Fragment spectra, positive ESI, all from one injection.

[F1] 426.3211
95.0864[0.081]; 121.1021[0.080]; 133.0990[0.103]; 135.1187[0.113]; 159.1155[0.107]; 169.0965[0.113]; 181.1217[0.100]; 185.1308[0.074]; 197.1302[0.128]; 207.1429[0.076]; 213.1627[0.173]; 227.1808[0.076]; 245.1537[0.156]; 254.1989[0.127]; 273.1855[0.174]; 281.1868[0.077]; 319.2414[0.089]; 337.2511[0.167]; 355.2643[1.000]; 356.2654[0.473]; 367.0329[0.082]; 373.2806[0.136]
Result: Fragments: 355.2643 C24H35O2+, 337.2511 C24H33O+, 213.1627 C16H21+, 181.1217 C11H17O2+, 159.1155 C12H15+, 95.0864 C7H11+. Likely cholic acid, CC(CCC(=O)O)C1CCC2C3C(O)CC4CC(O)CCC4(C)C3CC(O)C12C or a close isomer (C24H40O5, [M+NH4]+). Likely class: Steroids and steroid derivatives. Confidence 0.77. Eluted at 5.5 min.
Candidates for C24H40O5 [M+NH4]+, with the chance of each: cholic acid, CC(CCC(=O)O)C1CCC2C3C(O)CC4CC(O)CCC4(C)C3CC(O)C12C (32%) | Muricholic acid, CC(CCC(=O)O)C1CCC2C3C(O)C(O)C4CC(O)CCC4(C)C3CCC12C (14%) | 1,3,12-Trihydroxycholan-24-oic acid, CC(CCC(=O)O)C1CCC2C3CCC4CC(O)CC(O)C4(C)C3CC(O)C12C (4%) | CC(CCC(=O)O)C1CCC2C3C(O)CC4CCC(O)CC4(C)C3CC(O)C12C (3%) | other (47%)

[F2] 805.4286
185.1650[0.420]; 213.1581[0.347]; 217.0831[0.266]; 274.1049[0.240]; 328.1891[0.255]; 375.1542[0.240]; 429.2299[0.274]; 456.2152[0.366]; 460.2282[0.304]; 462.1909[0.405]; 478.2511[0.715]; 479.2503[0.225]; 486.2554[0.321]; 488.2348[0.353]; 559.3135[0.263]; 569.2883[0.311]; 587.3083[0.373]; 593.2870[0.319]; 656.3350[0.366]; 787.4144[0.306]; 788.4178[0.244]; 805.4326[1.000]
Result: Neutral losses: H2O to 787.4144. Eluted at 3.3 min.

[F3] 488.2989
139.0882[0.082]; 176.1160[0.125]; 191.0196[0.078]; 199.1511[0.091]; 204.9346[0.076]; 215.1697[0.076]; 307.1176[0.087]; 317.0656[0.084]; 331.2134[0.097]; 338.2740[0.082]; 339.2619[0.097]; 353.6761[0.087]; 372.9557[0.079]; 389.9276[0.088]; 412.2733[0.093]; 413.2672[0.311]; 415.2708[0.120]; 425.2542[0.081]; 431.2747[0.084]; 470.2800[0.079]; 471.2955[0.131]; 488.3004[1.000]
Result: Neutral losses: C2H5NO2 to 413.2672. Best ion formula, uncertain: C26H43NNaO6+. Eluted at 5.0 min.

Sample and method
Mass spectrometer: maXis
Study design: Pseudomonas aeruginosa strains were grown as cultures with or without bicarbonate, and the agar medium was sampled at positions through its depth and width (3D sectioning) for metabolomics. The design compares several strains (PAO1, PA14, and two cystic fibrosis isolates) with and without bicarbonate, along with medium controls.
Sample: run type: medium control
Data set: Bicarbonate and Pseudomonas 3D
